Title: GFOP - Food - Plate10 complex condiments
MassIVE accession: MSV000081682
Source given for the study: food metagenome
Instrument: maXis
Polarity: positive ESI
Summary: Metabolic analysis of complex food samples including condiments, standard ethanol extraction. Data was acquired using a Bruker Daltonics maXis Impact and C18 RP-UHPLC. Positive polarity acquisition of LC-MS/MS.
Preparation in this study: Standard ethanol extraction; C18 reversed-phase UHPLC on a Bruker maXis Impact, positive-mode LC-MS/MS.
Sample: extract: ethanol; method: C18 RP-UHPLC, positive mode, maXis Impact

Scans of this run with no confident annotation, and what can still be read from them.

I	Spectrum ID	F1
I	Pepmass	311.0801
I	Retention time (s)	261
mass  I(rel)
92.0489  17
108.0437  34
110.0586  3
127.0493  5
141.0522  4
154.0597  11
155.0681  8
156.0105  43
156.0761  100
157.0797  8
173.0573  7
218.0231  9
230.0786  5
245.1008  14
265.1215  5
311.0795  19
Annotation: Likely Sulfadimethoxine, COc1cc(NS(=O)(=O)c2ccc(N)cc2)nc(OC)n1 (C12H14N4O4S, [M+H]+). Class: Benzene and substituted derivatives.
Assigned peaks: 92.0489: C6H6N+ from *c1ccc(N)cc1; 108.0437: C6H6NO+; 127.0493: C5H7N2O2+ loss of C7H8N2O2S; 154.0597: C6H8N3O2+ from *Nc1cc(OC)nc(OC)n1; 156.0105: C6H6NO2S+ from *S(=O)(=O)c1ccc(N)cc1; 156.0761: C6H10N3O2+ from *Nc1cc(OC)nc(OC)n1; 218.0231: C6H8N3O4S+ from *S(=O)(=O)Nc1cc(OC)nc(OC)n1; 245.1008: C12H13N4O2+ loss of H2O2S; 311.0795: C12H15N4O4S+ precursor
Possible structures for C12H14N4O4S [M+H]+ (probability): 78% Sulfadimethoxine, COc1cc(NS(=O)(=O)c2ccc(N)cc2)nc(OC)n1; 9% sulphamoprine, COc1cc(OC)nc(NS(=O)(=O)c2ccc(N)cc2)n1; 5% Sulfadoxine, COc1ncnc(NS(=O)(=O)c2ccc(N)cc2)c1OC; 8% other

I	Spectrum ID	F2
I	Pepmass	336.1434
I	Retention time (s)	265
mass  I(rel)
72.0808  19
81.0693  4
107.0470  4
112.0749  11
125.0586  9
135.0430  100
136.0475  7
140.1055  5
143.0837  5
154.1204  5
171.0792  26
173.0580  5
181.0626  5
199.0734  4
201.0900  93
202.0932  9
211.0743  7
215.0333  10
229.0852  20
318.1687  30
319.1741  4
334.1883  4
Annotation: C17H22NO6+; most likely C17H21NO6 as [M+H]+. No structure assigned. Class: Benzodioxoles. A better scan would help confirm this.
Assigned peaks: 72.0808: C4H10N+; 81.0693: C6H9+; 112.0749: C6H10NO+; 125.0586: C7H9O2+; 140.1055: C8H14NO+ loss of C9H8O5; 171.0792: C12H11O+ loss of C5H11NO5; 173.0580: C11H9O2+ loss of C6H13NO4; 199.0734: C13H11O2+ loss of C4H11NO4; 201.0900: C13H13O2+ loss of C4H9NO4; 211.0743: C14H11O2+ loss of C3H11NO4; 229.0852: C14H13O3+ loss of C3H9NO3

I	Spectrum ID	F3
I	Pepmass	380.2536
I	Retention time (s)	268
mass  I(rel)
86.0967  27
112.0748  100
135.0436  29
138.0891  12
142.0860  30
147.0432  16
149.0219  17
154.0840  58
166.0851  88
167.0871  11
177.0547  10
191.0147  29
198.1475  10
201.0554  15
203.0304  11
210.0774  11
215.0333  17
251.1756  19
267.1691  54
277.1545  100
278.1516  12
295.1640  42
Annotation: Tentative composition C20H34N3O4+.
Assigned peaks: 86.0967: C5H12N+; 112.0748: C6H10NO+; 142.0860: C7H12NO2+; 147.0432: C9H7O2+; 149.0219: C8H5O3+; 166.0851: C9H12NO2+; 177.0547: C10H9O3+; 198.1475: C11H20NO2+ loss of C9H14N2O2; 251.1756: C14H23N2O2+ loss of C6H11NO2; 267.1691: C14H23N2O3+ loss of C6H11NO; 277.1545: C15H21N2O3+ loss of C5H13NO; 295.1640: C15H23N2O4+ loss of C5H11N

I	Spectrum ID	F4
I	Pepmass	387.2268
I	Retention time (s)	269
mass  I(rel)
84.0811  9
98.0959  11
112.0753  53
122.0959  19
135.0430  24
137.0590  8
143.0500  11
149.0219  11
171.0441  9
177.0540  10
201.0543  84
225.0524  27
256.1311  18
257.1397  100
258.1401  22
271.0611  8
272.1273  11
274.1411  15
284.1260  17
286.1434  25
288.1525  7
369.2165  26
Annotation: Tentative composition C22H31N2O4+.
Assigned peaks: 84.0811: C5H10N+; 98.0959: C6H12N+; 112.0753: C6H10NO+; 122.0959: C8H12N+; 137.0590: C8H9O2+; 149.0219: C8H5O3+; 171.0441: C11H7O2+; 177.0540: C10H9O3+; 201.0543: C12H9O3+ loss of C10H22N2O; 256.1311: C16H18NO2+ loss of C6H13NO2; 257.1397: C16H19NO2+•; 258.1401: C20H18+•; 272.1273: C16H18NO3+ loss of C6H13NO; 274.1411: C16H20NO3+ loss of C6H11NO; 284.1260: C17H18NO3+ loss of C5H13NO; 286.1434: C17H20NO3+ loss of C5H11NO; 369.2165: C22H29N2O3+ loss of H2O

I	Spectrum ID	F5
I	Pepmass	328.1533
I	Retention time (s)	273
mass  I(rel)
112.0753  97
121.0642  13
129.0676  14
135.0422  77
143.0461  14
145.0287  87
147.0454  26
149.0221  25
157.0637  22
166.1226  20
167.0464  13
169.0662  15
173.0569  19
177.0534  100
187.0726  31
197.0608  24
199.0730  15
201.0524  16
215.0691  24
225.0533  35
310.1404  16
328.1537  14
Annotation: C19H22NO4+; most likely C19H21NO4 as [M+H]+. No structure assigned. Class: Benzodioxoles. A better scan would help confirm this.
Assigned peaks: 112.0753: C6H10NO+; 121.0642: C8H9O+; 145.0287: C9H5O2+ loss of C10H17NO2; 149.0221: C8H5O3+ loss of C11H17NO; 157.0637: C11H9O+ loss of C8H13NO3; 166.1226: C10H16NO+ loss of C9H6O3; 177.0534: C10H9O3+ loss of C9H13NO; 215.0691: C13H11O3+ loss of C6H11NO; 225.0533: C14H9O3+ loss of C5H13NO; 328.1537: C19H22NO4+ precursor
Possible structures for C19H21NO4 [M+H]+ (probability): 9% O=C(C=CC=CC1OC1c1ccc2c(c1)OCO2)N1CCCCC1 (in silico); 3% O=C(C=CC1OC1C=Cc1ccc2c(c1)OCO2)N1CCCCC1 (in silico); 88% other

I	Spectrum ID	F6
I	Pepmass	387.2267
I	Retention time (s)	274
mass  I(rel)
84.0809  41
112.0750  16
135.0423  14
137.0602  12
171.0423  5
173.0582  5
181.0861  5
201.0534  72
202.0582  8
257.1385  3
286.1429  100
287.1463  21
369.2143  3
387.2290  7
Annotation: C22H31N2O4+; most likely C22H30N2O4 as [M+H]+. No structure assigned. A better scan would help confirm this.
Assigned peaks: 84.0809: C5H10N+; 112.0750: C6H10NO+; 171.0423: C11H7O2+; 173.0582: C11H9O2+; 181.0861: C10H13O3+; 201.0534: C12H9O3+ loss of C10H22N2O; 286.1429: C17H20NO3+ loss of C5H11NO; 387.2290: C22H31N2O4+ precursor

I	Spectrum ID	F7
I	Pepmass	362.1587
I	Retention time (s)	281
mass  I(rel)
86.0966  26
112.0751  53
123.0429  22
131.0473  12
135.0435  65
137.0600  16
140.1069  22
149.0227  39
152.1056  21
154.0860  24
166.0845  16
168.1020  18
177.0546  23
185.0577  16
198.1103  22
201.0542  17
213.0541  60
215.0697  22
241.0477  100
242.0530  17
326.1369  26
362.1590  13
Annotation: Tentative composition C19H24NO6+.
Assigned peaks: 86.0966: C5H12N+; 112.0751: C6H10NO+; 123.0429: C7H7O2+; 137.0600: C8H9O2+; 140.1069: C8H14NO+; 149.0227: C8H5O3+; 152.1056: C9H14NO+; 154.0860: C8H12NO2+; 168.1020: C9H14NO2+ loss of C10H10O4; 177.0546: C10H9O3+ loss of C9H15NO3; 201.0542: C12H9O3+ loss of C7H15NO3; 213.0541: C13H9O3+ loss of C6H15NO3; 215.0697: C13H11O3+ loss of C6H13NO3; 326.1369: C19H20NO4+ loss of 2 H2O; 362.1590: C19H24NO6+ precursor

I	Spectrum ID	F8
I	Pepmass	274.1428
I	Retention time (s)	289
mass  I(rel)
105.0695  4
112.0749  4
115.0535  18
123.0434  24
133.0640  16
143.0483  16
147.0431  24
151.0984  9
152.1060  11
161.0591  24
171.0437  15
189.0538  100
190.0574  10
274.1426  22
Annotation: Tentatively O=C(C=CC=Cc1ccc(O)c(O)c1)N1CCCCC1 (C16H19NO3, [M+H]+).
Assigned peaks: 105.0695: C8H9+ loss of C8H11NO3; 115.0535: C9H7+ loss of C7H13NO3; 123.0434: C7H7O2+ loss of C9H13NO; 133.0640: C9H9O+ loss of C7H11NO2; 143.0483: C10H7O+ loss of C6H13NO2; 147.0431: C9H7O2+ loss of C7H13NO; 152.1060: C9H14NO+ loss of C7H6O2; 161.0591: C10H9O2+ loss of C6H11NO; 171.0437: C11H7O2+ loss of C5H13NO; 189.0538: C11H9O3+ loss of C5H11N; 274.1426: C16H20NO3+ precursor
Possible structures for C16H19NO3 [M+H]+ (probability): 65% O=C(C=CC=Cc1ccc(O)c(O)c1)N1CCCCC1; 3% O=C(C=CC=Cc1cccc(O)c1O)N1CCCCC1 (in silico); 32% other
